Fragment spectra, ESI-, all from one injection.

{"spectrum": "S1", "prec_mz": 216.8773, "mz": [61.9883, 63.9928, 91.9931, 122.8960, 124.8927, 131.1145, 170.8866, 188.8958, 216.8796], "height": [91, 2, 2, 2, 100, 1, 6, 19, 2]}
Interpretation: Likely inorganic or metal-containing ion. Retention 1498 s. CE 53.

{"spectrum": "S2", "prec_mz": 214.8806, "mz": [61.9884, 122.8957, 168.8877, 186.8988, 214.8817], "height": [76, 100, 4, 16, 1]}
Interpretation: Likely inorganic or metal-containing ion. Retention 1556 s. CE 53.

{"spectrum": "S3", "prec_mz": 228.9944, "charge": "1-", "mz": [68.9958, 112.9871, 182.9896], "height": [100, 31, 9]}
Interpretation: Ion formula probably C4H3F6O4-. Retention 1520 s. CE 53.
Peak assignments: 182.9896 = C3HF6O2- (loss of CH2O2); 68.9958 = CF3-

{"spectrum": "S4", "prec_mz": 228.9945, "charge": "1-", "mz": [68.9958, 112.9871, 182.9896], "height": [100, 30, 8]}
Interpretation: Ion formula probably C4H3F6O4-. Retention 1543 s. CE 53.
Peak assignments: 182.9896 = C3HF6O2- (loss of CH2O2); 68.9958 = CF3-

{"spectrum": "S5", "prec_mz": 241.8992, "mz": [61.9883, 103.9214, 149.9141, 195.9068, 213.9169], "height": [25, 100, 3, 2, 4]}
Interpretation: Likely inorganic or metal-containing ion. Retention 1524 s. CE 53.

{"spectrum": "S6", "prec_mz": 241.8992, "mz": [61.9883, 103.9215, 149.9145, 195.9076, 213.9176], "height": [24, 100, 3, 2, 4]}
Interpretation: Likely inorganic or metal-containing ion. Retention 1498 s. CE 53.

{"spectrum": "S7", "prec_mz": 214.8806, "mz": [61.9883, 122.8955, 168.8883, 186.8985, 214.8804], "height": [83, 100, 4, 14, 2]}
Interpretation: Likely inorganic or metal-containing ion. Retention 1533 s. CE 53.

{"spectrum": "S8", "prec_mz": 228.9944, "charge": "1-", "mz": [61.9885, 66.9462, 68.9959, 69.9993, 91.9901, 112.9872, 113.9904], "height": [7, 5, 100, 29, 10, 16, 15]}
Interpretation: Ion formula C4H3F6O4-; adduct and structure open. This scan alone may not settle the call. Retention 1518 s. CE 53.
Peak assignments: 68.9959 = CF3-

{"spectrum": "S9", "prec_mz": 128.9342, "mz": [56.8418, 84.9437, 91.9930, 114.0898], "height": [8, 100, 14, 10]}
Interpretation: Likely inorganic or metal-containing ion. This scan alone may not settle the call. Retention 1517 s. CE 53.

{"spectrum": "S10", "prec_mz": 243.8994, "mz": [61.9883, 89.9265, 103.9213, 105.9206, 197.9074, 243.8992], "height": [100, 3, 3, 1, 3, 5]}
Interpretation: Likely inorganic or metal-containing ion. This scan alone may not settle the call. Retention 1501 s. CE 53.

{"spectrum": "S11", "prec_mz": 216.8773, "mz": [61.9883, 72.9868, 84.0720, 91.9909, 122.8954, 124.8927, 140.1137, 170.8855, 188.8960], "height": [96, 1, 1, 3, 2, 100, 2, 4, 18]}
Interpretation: Likely inorganic or metal-containing ion. Retention 1524 s. CE 53.

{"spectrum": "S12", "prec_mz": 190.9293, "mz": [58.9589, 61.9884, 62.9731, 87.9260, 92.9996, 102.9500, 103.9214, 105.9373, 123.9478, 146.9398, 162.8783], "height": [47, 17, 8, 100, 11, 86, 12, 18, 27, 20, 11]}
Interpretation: Likely inorganic or metal-containing ion. Retention 1550 s. CE 53.

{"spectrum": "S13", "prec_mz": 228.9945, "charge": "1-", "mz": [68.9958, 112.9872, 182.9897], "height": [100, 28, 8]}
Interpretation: Ion formula probably C4H3F6O4-. Retention 1566 s. CE 53.
Peak assignments: 182.9897 = C3HF6O2- (loss of CH2O2); 68.9958 = CF3-

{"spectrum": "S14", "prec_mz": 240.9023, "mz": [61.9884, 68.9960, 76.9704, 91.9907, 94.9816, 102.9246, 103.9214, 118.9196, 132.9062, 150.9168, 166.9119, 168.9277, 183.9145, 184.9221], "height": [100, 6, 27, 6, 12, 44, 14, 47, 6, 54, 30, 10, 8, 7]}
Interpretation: Likely inorganic or metal-containing ion. Retention 1563 s. CE 53.

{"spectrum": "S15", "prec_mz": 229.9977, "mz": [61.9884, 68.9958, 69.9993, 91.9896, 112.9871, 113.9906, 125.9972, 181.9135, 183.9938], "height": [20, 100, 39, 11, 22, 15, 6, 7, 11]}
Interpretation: Ion formula probably C4H3F6O4-. The selected precursor is its M+1 isotope peak. Retention 1492 s. CE 53.

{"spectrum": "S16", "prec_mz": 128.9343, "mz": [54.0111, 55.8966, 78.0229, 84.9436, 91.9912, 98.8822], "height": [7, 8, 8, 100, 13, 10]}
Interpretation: Likely inorganic or metal-containing ion. This scan alone may not settle the call. Retention 1543 s. CE 53.

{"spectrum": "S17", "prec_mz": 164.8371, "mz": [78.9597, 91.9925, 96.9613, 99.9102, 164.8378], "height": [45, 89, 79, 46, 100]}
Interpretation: Likely inorganic or metal-containing ion. Retention 1488 s. CE 53.

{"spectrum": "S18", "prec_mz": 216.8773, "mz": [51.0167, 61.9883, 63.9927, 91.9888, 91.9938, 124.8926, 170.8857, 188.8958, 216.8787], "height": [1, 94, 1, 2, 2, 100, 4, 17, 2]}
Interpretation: Likely inorganic or metal-containing ion. Retention 1546 s. CE 53.

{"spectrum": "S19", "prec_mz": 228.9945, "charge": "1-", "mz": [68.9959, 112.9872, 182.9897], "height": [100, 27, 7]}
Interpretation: Ion formula probably C4H3F6O4-. Retention 1498 s. CE 53.
Peak assignments: 182.9897 = C3HF6O2- (loss of CH2O2); 68.9959 = CF3-

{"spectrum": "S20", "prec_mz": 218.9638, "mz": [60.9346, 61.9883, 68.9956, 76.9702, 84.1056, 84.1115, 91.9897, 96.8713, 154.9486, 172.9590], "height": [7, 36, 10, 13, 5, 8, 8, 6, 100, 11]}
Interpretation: Neutral losses: CH2O2 to 172.9590, CH2O2 + H2O to 154.9486. Retention 1563 s. CE 53.

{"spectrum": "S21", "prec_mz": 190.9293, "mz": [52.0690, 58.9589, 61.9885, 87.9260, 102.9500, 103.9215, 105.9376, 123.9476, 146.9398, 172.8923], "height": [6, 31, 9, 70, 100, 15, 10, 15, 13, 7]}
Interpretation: Likely inorganic or metal-containing ion. Retention 1498 s. CE 53.

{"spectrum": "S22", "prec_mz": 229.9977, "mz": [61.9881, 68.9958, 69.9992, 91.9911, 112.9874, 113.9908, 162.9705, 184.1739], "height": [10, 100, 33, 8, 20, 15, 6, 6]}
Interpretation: Ion formula probably C4H3F6O4-. The selected precursor is its M+1 isotope peak. Retention 1543 s. CE 53.

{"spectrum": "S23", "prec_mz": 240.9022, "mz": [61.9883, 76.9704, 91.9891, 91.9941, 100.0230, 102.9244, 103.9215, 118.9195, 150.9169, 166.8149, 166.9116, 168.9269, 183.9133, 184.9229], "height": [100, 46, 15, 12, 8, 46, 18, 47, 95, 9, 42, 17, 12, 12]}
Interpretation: Likely inorganic or metal-containing ion. Retention 1514 s. CE 53.

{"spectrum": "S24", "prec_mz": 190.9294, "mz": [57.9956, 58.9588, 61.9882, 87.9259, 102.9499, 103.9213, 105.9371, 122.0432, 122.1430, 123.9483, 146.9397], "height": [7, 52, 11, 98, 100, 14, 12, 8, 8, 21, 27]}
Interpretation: Likely inorganic or metal-containing ion. Retention 1524 s. CE 53.

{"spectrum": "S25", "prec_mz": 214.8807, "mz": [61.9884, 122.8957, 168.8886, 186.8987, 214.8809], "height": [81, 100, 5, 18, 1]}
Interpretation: Likely inorganic or metal-containing ion. Retention 1511 s. CE 53.

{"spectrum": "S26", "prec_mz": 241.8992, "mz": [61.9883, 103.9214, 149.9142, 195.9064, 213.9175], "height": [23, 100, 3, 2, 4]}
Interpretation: Likely inorganic or metal-containing ion. Retention 1546 s. CE 53.

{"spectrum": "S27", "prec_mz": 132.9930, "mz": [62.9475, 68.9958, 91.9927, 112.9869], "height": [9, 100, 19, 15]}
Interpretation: Ion formula probably C7HO3-. This scan alone may not settle the call. The spectrum may be mixed. Retention 1524 s. CE 53.

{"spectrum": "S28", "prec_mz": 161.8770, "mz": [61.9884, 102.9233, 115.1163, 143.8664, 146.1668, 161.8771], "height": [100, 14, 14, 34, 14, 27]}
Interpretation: Neutral losses: H2O to 143.8664. Retention 1524 s. CE 53.

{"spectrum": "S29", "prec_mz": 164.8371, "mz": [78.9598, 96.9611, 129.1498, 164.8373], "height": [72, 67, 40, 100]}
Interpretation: Likely inorganic or metal-containing ion. This scan alone may not settle the call. Retention 1537 s. CE 53.

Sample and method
Acquired on: Thermo Q Exactive Orbitrap
Study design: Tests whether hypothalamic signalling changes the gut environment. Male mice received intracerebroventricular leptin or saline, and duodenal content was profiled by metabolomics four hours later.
Run type: blank
Data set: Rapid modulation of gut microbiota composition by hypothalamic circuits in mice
